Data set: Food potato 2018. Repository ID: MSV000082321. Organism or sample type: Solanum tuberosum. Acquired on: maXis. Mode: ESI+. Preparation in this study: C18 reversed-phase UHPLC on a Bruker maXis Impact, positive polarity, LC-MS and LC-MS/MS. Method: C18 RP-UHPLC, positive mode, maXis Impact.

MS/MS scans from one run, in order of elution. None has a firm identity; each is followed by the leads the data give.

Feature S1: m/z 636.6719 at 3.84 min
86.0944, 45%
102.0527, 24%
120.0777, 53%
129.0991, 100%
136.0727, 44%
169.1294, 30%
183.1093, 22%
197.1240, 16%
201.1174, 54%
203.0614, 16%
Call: Fragments with one fitting formula: 102.0527 C4H8NO2+, 86.0944 C5H12N+. No formula scored well. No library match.

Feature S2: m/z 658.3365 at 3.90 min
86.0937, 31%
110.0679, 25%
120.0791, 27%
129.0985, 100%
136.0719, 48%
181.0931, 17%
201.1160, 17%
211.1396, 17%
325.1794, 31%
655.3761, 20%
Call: No formula scored well. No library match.

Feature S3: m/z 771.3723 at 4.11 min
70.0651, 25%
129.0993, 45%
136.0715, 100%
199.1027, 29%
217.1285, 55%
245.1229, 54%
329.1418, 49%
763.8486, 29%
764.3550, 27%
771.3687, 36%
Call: Fragments with one fitting formula: 70.0651 C4H8N+. No formula scored well. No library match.

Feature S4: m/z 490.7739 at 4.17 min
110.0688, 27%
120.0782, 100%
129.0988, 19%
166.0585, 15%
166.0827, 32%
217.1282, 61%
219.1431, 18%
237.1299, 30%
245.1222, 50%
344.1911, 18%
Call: No formula scored well. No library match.

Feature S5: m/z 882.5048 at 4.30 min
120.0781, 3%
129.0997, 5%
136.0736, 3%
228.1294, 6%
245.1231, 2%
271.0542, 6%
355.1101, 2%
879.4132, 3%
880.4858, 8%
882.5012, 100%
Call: No formula scored well. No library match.

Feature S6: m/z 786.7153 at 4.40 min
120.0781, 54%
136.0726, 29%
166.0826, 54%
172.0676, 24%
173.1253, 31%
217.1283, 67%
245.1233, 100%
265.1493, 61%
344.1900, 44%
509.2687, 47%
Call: No formula scored well. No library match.

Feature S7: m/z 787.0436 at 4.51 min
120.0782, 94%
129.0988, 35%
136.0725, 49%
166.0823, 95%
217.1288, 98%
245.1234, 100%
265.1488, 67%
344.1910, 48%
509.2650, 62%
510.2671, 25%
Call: No formula scored well. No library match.

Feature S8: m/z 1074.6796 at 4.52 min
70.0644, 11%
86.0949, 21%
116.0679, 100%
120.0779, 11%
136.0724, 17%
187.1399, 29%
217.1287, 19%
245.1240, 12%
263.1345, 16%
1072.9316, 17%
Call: Fragments with one fitting formula: 86.0949 C5H12N+, 70.0644 C4H8N+. No formula scored well. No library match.

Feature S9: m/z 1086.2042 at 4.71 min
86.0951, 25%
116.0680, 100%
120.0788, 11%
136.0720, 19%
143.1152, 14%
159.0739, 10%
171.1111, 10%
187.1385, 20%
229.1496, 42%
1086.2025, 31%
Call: Fragments with one fitting formula: 116.0680 C5H10NO2+, 86.0951 C5H12N+. No formula scored well. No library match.

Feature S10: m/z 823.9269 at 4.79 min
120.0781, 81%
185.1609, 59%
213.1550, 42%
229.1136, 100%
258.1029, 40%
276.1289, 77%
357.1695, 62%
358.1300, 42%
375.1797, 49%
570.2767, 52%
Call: No formula scored well. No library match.

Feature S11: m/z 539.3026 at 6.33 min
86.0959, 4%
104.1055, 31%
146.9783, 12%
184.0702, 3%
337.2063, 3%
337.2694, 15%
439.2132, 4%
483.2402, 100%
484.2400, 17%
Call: Mass differences fit C4H8 to 483.2402. Fragments with one fitting formula: 104.1055 C5H14NO+. No formula scored well. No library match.

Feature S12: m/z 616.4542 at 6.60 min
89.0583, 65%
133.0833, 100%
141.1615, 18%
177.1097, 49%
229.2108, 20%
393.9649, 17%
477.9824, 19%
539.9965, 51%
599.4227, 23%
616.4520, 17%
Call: Mass differences fit NH3 to 599.4227. Fragments with one fitting formula: 141.1615 C10H21+, 89.0583 C4H9O2+. No formula scored well. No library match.

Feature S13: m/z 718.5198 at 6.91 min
85.1008, 24% = C6H13+
89.0584, 32% = C4H9O2+
133.0843, 100% = C6H13O3+
141.1623, 11% = C10H21+
177.1090, 51% = C8H17O4+
199.2013, 14%
221.1340, 14%
503.2988, 32% = C22H47O12+
504.3054, 12%
718.5203, 46% = C35H76NO13+ (precursor)
Call: Tentatively CCCCCCCCCCCOCCOCCOCCOCCOCCOCCOCCOCCOCCOCCOCCOCCO or a related isomer (C35H72O13, [M+NH4]+). Class: Organooxygen compounds.
Ranked candidates for C35H72O13 [M+NH4]+: 43% CCCCCCCCCCCOCCOCCOCCOCCOCCOCCOCCOCCOCCOCCOCCOCCO; 57% none of these

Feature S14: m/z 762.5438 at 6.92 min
89.0584, 20% = C4H9O2+
131.0672, 10%
133.0835, 100% = C6H13O3+
141.1615, 14% = C10H21+
177.1097, 50% = C8H17O4+
199.2047, 16% = C13H27O+
221.1346, 12% = C10H21O5+
547.3275, 23% = C24H51O13+
745.5165, 12%
762.5444, 44% = C37H80NO14+ (precursor)
Call: Ion formula probably C37H80NO14+.
Ranked candidates for C37H76O14 [M+NH4]+: 49% CCCCCCCCCCCOCCOCCOCCOCCOCCOCCOCCOCCOCCOCCOCCOCCOCCO; 51% none of these

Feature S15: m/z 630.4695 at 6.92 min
85.0994, 35% = C6H13+
89.0582, 23% = C4H9O2+
133.0836, 100% = C6H13O3+
141.1614, 14% = C10H21+
177.1089, 67%
199.2019, 16%
243.2284, 12% = C15H31O2+
415.2455, 35%
613.4456, 18% = C31H65O11+ (loss of NH3)
630.4669, 35%
Call: C31H68NO11+; most likely C31H64O11 as [M+NH4]+. No structure assigned. Class: Organooxygen compounds.
Ranked candidates for C31H64O11 [M+NH4]+: 53% CCCCCCCCCCCOCCOCCOCCOCCOCCOCCOCCOCCOCCOCCO; 47% none of these
